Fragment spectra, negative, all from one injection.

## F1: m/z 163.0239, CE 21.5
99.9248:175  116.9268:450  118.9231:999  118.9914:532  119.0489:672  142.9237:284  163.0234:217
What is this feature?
Likely inorganic or metal-containing ion. (p = 0.80) The spectrum may be mixed. Retention 6.0 min.

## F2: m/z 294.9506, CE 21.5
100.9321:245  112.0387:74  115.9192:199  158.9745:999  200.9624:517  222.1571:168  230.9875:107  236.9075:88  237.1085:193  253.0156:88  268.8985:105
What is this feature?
Likely inorganic or metal-containing ion. (p = 0.80). Retention 6.7 min.

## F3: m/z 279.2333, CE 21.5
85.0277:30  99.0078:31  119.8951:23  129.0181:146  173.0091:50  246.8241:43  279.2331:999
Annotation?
Best ion formula, uncertain: C18H31O2-. The spectrum may be mixed. Retention 6.8 min.

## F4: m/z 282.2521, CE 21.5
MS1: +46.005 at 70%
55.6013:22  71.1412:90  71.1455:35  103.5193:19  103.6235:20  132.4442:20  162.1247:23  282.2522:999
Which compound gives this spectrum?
Best ion formula, uncertain: C18H33O2-. The selected precursor is its M+1 isotope peak. Retention 7.1 min.

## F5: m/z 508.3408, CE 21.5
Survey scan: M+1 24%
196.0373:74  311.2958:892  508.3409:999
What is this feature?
Probably LPE 20:0, C25H52NO7P, as [M-H]-. (p = 0.73). Retention 7.2 min.
Peaks:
- 196.0373 C5H11NO5P-
- 311.2958 C20H39O2-
- 508.3409 precursor

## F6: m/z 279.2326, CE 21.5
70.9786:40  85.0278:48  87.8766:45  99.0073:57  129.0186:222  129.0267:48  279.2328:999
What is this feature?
Best ion formula, uncertain: C18H31O2-. The spectrum may be mixed. Retention 7.6 min.

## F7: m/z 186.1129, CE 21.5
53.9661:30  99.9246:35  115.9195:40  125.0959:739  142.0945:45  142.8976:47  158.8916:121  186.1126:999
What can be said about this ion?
Best ion formula, uncertain: C9H16NO3-. This scan alone may not settle the call. Retention 7.7 min.

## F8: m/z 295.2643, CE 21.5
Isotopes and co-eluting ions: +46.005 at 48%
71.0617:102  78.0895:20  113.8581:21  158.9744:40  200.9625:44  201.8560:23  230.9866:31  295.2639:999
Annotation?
Best ion formula, uncertain: C19H35O2-. Retention 7.9 min.

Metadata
Organism or sample type: Solanum lycopersicum
MS platform: Thermo Q Exactive Plus Orbitrap
Study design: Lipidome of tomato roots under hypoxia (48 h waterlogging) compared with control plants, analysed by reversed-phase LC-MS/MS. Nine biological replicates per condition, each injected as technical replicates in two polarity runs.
Method: C30 reversed phase, negative mode
Strain: Moneymaker
Treatment: hypoxia (48 h waterlogging)
Extract: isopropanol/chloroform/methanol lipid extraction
Material: roots
Data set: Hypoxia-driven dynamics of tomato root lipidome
